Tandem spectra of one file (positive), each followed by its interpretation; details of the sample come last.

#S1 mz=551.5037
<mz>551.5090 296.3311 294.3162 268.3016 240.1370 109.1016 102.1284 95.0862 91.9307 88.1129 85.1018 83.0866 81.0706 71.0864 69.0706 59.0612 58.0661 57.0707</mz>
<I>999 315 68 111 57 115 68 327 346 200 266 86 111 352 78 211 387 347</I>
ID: Composition C35H67O4+; not identified further. Retention 14.0 min.

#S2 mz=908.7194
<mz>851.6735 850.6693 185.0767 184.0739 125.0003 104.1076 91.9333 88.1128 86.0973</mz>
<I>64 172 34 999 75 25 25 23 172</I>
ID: Tentative composition C53H99NO8P+. Retention 14.1 min.
Peaks:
- 850.6693 C50H93NO7P+ loss of C3H6O
- 184.0739 C5H15NO4P+
- 125.0003 C2H6O4P+
- 86.0973 C5H12N+

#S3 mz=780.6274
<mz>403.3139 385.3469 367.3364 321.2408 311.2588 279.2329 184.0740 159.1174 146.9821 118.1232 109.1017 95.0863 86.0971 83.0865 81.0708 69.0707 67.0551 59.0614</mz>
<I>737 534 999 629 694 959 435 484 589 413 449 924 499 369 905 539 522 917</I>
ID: Small ions: 159.1174 C12H15+, 118.1232 C6H16NO+, 109.1017 C8H13+, 95.0863 C7H11+, 86.0971 C5H12N+, 83.0865 C6H11+, 81.0708 C6H9+, 69.0707 C5H9+, 67.0551 C5H7+, 59.0614 C2H7N2+. Retention 14.2 min.

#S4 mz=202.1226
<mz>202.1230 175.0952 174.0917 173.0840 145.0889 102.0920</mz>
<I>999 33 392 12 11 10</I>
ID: Tentatively 6-ethoxy-2,4-dimethylquinoline, CCOc1ccc2nc(C)cc(C)c2c1 (C13H15NO, [M+H]+). Confidence 0.67. Retention 14.1 min.
Candidates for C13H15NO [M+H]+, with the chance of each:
- 6-ethoxy-2,4-dimethylquinoline, CCOc1ccc2nc(C)cc(C)c2c1 0.67
- other 0.33
Peaks:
- 202.1230 precursor
- 174.0917 C11H12NO+ loss of C2H4

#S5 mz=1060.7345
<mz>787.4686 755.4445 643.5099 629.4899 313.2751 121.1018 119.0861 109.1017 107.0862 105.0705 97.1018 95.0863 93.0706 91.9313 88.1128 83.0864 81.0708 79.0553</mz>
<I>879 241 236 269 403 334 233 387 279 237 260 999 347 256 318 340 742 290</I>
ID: Small ions: 121.1018 C9H13+, 119.0861 C9H11+, 109.1017 C8H13+, 107.0862 C8H11+, 105.0705 C8H9+, 97.1018 C7H13+, 95.0863 C7H11+, 93.0706 C7H9+, 88.1128 C5H14N+, 83.0864 C6H11+, 81.0708 C6H9+, 79.0553 C6H7+. Retention 14.2 min.

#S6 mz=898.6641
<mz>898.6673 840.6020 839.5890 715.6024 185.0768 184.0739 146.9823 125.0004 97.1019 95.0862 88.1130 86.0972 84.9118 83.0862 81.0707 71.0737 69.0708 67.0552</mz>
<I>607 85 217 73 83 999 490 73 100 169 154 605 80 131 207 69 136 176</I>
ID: Tentative composition C52H94NNaO7P+. This ion alone may not settle the call. Confidence 0.73. Retention 14.0 min.
Peaks:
- 898.6673 precursor
- 146.9823 C2H5NaO4P+
- 97.1019 C7H13+
- 95.0862 C7H11+
- 88.1130 C5H14N+
- 86.0972 C5H12N+
- 83.0862 C6H11+
- 81.0707 C6H9+
- 69.0708 C5H9+
- 67.0552 C5H7+

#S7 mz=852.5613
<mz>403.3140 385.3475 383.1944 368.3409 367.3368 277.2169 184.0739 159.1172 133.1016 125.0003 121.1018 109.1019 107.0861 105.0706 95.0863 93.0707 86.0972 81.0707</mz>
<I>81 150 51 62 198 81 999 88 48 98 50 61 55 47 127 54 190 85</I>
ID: Small ions: 109.1019 C8H13+, 107.0861 C8H11+, 95.0863 C7H11+, 93.0707 C7H9+, 86.0972 C5H12N+, 81.0707 C6H9+. Retention 14.2 min.

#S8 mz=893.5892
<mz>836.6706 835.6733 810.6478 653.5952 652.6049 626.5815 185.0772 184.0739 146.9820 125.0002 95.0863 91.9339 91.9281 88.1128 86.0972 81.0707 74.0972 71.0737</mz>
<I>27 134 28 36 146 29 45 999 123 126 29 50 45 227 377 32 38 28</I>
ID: Small ions: 88.1128 C5H14N+, 86.0972 C5H12N+. Retention 14.2 min.

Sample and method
Organism: Homo sapiens
Instrument: Q-Exactive
Study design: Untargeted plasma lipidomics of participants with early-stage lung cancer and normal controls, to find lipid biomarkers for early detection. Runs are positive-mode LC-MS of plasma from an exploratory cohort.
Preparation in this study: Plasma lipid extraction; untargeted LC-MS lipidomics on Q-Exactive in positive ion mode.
Material: plasma
Method: positive mode LC-MS, Q-Exactive
Clinical group: normal control
Data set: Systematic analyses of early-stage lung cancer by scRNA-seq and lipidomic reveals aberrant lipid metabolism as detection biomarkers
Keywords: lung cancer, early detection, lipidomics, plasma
